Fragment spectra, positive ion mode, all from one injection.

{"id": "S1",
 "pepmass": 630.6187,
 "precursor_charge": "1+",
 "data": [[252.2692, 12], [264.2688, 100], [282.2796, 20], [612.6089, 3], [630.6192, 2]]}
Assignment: Tentatively the lipid Cer 42:2;O2 (C42H81NO3, [M+H-H2O]+). Observed at 1468 s.
Fragment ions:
  252.2692: C17H34N+
  264.2688: C18H34N+
  282.2796: C18H36NO+
  630.6192: C42H80NO2+ (precursor)

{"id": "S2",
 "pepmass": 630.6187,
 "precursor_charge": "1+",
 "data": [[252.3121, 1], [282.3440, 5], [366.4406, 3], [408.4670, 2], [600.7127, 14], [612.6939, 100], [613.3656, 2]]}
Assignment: Ion formula probably C42H80NO2+. Some main peaks are unassigned, so the spectrum may be mixed. Observed at 1469 s.

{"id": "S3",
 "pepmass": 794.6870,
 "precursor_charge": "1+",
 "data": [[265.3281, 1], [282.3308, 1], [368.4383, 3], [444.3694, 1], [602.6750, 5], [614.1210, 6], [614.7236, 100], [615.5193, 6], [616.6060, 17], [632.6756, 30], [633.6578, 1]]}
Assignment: Composition C48H92NO7+; not identified further. A better scan would help confirm this. Some main peaks are unassigned, so the spectrum may be mixed. Observed at 1467 s.

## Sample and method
Species: Homo sapiens
Acquired on: LTQ Velos ETD
This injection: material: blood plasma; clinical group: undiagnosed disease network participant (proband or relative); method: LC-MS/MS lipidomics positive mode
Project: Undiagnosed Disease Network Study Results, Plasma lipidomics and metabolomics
